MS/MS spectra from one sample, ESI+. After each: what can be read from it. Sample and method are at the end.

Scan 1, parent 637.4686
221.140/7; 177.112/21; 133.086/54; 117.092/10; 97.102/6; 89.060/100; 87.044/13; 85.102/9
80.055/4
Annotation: Candidate ion formulas, none certain: C37H65O8+ 0.75. If right, neutral C37H64O8, [M+H]+. If C37H65O8+: fragment formulas: 117.092 C6H13O2+, 97.102 C7H13+, 87.044 C4H7O2+, 85.102 C6H13+. Retention 12.7 min.

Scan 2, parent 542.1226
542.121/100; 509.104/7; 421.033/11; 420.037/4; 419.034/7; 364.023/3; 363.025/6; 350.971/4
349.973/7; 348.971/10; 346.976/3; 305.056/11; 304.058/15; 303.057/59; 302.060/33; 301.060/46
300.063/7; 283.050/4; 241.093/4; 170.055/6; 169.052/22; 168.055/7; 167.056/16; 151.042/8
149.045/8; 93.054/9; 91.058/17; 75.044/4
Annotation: Small ions: 168.055 C10H6N3+, 93.054 C3H9O3+, 75.044 C3H7O2+. Retention 12.4 min.

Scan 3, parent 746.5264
227.201/100 C14H27O2+; 133.086/10 C6H13O3+; 89.060/13 C4H9O2+
Annotation: [M+NH4]+ of C36H72O14; probably CCCCCCCCCCCC(=O)OCCOCCOCCOCCOCCOCCOCCOCCOCCOCCOCCOCCO or a near isomer. Estimated probability 0.70. Retention 10.6 min.
Structure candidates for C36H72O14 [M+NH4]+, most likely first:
  CCCCCCCCCCCC(=O)OCCOCCOCCOCCOCCOCCOCCOCCOCCOCCOCCOCCO (70%)
  something else (30%)

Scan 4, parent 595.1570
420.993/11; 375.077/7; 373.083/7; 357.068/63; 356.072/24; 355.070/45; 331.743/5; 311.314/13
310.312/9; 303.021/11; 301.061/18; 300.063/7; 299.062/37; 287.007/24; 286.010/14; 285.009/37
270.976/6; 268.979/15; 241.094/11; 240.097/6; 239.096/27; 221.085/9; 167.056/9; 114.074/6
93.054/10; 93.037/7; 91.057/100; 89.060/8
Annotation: Small ions: 93.054 C3H9O3+, 89.060 C4H9O2+. Retention 12.7 min.

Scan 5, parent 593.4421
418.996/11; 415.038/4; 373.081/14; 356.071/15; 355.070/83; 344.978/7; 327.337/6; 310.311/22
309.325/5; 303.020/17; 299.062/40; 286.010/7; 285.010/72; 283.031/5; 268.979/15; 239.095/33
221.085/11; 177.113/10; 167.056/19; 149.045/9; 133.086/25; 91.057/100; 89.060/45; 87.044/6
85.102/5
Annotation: Small ions: 133.086 C6H13O3+, 89.060 C4H9O2+, 87.044 C4H7O2+, 85.102 C6H13+. Retention 12.6 min.

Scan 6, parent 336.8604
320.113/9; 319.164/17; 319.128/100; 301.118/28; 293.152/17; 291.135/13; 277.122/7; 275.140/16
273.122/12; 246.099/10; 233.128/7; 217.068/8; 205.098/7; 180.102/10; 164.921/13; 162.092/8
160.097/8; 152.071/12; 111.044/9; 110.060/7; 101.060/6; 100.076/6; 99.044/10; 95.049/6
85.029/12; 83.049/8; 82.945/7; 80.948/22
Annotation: Likely inorganic or metal-containing ion. A better scan would help confirm this. Estimated probability 0.78. Retention 0.7 min.

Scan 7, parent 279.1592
279.161/19 C16H23O4+ precursor; 261.149/22 C16H21O3+ (H2O lost); 261.113/14; 260.962/24; 258.964/14; 256.015/10; 243.138/11 C16H19O2+ (2 H2O lost); 233.155/10 C15H21O2+ (CH2O2 lost)
233.117/16 C14H17O3+ (C2H6O lost); 233.000/37; 219.139/13 C14H19O2+ (C2H4O2 lost); 219.102/11 C13H15O3+ (C3H8O lost); 218.984/100; 215.144/13 C15H19O+ (CH2O2 + H2O lost); 201.128/10 C14H17O+ (C2H6O3 lost); 200.973/19
191.107/12 C12H15O2+ (C4H8O2 lost); 187.113/11 C13H15O+ (C3H8O3 lost); 173.132/15 C13H17+; 173.097/17 C12H13O+; 159.117/13 C12H15+; 159.081/12 C11H11O+; 149.024/51 C8H5O3+; 145.101/17 C11H13+
133.101/14 C10H13+; 109.065/11 C7H9O+; 107.086/11 C8H11+; 93.070/12 C7H9+
Annotation: C16H23O4+; most likely C16H22O4 as [M+H]+. No structure assigned. Estimated probability 0.86. Retention 0.6 min.

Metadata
Source given for the study: environmental samples
Mass spectrometer: Q Exactive
Study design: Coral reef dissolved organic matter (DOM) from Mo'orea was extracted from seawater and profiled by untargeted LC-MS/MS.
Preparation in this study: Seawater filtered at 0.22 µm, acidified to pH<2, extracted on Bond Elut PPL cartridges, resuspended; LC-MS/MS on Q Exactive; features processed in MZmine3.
Setting: coral reef, Mo'orea
Material: seawater DOM (PPL extract)
Method: Q Exactive LC-MS/MS, PPL extract
Project: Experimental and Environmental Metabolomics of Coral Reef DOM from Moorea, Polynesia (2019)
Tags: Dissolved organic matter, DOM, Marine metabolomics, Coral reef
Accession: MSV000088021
